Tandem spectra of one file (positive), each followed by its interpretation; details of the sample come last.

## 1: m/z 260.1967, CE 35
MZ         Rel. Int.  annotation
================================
70.0658    39         C4H8N+ (loss of C8H18N2O3)
74.0607    15         C3H8NO+ (loss of C9H18N2O2)
84.0814    88         C5H10N+ (loss of C7H16N2O3)
86.0605    14         C4H8NO+ (loss of C8H18N2O2)
86.0970    100        C5H12N+ (loss of C7H14N2O3)
104.1074   14         C5H14NO+ (loss of C7H12N2O2)
115.0868   16         C5H11N2O+ (loss of C7H15NO2)
129.1023   66         C6H13N2O+ (loss of C6H13NO2)
130.0864   80         C6H12NO2+ (loss of C6H14N2O)
132.0656   23         C5H10NO3+ (loss of C7H16N2)
147.1128   96         C6H15N2O2+ (loss of C6H11NO)
188.0706   15
214.1180   20
260.1973   39         C12H26N3O3+ (precursor)
ID: Likely formula C12H25N3O3 ([M+H]+, ion C12H26N3O3+). Confidence 0.94. The spectrum may be mixed. Eluted at 6.9 min.
Ranked candidates for C12H25N3O3 [M+H]+: isoleucyl-lysine, CCC(C)C(N)C(=O)NC(CCCCN)C(=O)O: 20%; leucyllysine, CC(C)CC(N)C(=O)NC(CCCCN)C(=O)O: 12%; none of these: 68%

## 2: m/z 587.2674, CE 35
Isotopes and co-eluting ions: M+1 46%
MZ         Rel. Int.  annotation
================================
70.0658    75         C4H8N+
72.0816    4
86.0970    23         C5H12N+
127.0869   6          C6H11N2O+
129.1023   8          C6H13N2O+
155.0815   29         C7H11N2O2+
185.0561   6          C7H9N2O4+
187.1079   4          C8H15N2O3+
226.1188   3
231.0612   9          C8H11N2O6+
244.1291   100        C10H18N3O4+
245.1326   6
304.8690   3
357.2144   4
ID: Tentative composition C24H39N6O11+. Confidence 0.65. Eluted at 7.0 min.

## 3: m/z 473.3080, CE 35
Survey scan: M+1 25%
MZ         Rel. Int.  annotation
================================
72.0814    25         C4H10N+
84.0813    85         C5H10N+
101.1077   12         C5H13N2+
118.0865   9          C5H12NO2+
129.1024   100        C6H13N2O+
143.1178   12         C7H15N2O+
171.1127   19         C8H15N2O2+
171.1493   11         C9H19N2O+
183.1492   41         C10H19N2O+
228.1705   9          C11H22N3O2+
246.1452   11         C10H20N3O4+
309.2281   12
327.2387   15         C16H31N4O3+ (loss of C5H10N2O3)
473.3086   27         C21H41N6O6+ (precursor)
ID: [M+H]+ of C21H40N6O6; a weak lead is CC(NC(=O)C(NC(=O)C(NC(=O)C(N)CCCCN)C(C)C)C(C)C)C(=O)NCC(=O)O or something close to it. Confidence 0.60. Eluted at 7.0 min.
Ranked candidates for C21H40N6O6 [M+H]+: CC(NC(=O)C(NC(=O)C(NC(=O)C(N)CCCCN)C(C)C)C(C)C)C(=O)NCC(=O)O: 60%; none of these: 40%

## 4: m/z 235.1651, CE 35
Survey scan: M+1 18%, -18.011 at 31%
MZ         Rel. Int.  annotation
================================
70.0658    79         C4H8N+ (loss of C6H15NO4)
72.0814    100        C4H10N+ (loss of C6H13NO4)
75.9373    10
76.9210    10
84.0812    23         C5H10N+ (loss of C5H13NO4)
107.9297   11
110.0715   16
118.0865   97         C5H12NO2+ (loss of C5H11NO2)
129.1022   13         C6H13N2O+ (loss of C4H10O3)
146.0269   14
194.7723   13
205.1715   19
226.1188   12
230.8728   11
ID: Tentative composition C10H23N2O4+. Confidence 0.64. Eluted at 6.9 min.

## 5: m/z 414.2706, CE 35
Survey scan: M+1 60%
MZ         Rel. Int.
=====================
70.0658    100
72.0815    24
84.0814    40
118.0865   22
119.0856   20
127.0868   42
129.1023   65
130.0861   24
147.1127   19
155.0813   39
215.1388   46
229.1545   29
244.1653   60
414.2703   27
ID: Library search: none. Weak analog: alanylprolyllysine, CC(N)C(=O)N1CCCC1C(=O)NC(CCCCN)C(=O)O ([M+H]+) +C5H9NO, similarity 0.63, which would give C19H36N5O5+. Formula: undetermined. By mass alone: 147.1127 C6H15N2O2+, 129.1023 C6H13N2O+, 127.0868 C6H11N2O+, 119.0856 C9H11+, 118.0865 C5H12NO2+, 84.0814 C5H10N+, 72.0815 C4H10N+, 70.0658 C4H8N+. Commonly read as 84.0814 (lysine or pipecolate immonium), 70.0658 (proline immonium), though other structures fit. Eluted at 7.0 min.

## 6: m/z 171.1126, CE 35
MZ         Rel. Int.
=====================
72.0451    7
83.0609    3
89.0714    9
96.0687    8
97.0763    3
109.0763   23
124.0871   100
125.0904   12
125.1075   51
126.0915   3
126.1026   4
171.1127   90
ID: Likely formula C8H14N2O2 ([M+H]+, ion C8H15N2O2+). Eluted at 7.0 min.

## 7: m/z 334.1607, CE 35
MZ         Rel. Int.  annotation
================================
60.0452    26         C2H6NO+
72.0815    16         C4H10N+
86.0970    63         C5H12N+
87.0559    14         C3H7N2O+
115.0505   41         C4H7N2O2+
131.0815   22         C5H11N2O2+
132.1019   45         C6H14NO2+
157.0608   100        C6H9N2O3+ (loss of C7H15NO4)
173.1285   37         C8H17N2O2+ (loss of C5H7NO5)
175.0714   68         C6H11N2O4+ (loss of C7H13NO3)
187.1074   21         C8H15N2O3+ (loss of C5H9NO4)
201.1233   29         C9H17N2O3+ (loss of C4H7NO4)
203.0663   50         C7H11N2O5+ (loss of C6H13NO2)
247.1290   24         C10H19N2O5+ (loss of C3H5NO2)
ID: [M+H]+ of C13H23N3O7; a weak lead is Leu-Asp-Ser, CC(C)CC(N)C(=O)NC(CC(=O)O)C(=O)NC(CO)C(=O)O or something close to it. Confidence 0.51. Eluted at 7.0 min.

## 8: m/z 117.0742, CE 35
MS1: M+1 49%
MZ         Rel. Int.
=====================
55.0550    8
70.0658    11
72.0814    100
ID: [M+H]+ of C5H9NO2; best candidate, uncertain: Proline, O=C(O)C1CCCN1. The selected precursor is its M+1 isotope peak. Confidence 0.57. Eluted at 6.9 min.

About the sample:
Organism or sample type: Bacteroides fragilis
Mass spectrometer: Thermo Q-Exactive HF
Time: 24 h
Method: HILIC-HRMS
Strain: ATCC 25285
Material: microbial cells
Treatment: 13C-labelled inulin tracer
Study: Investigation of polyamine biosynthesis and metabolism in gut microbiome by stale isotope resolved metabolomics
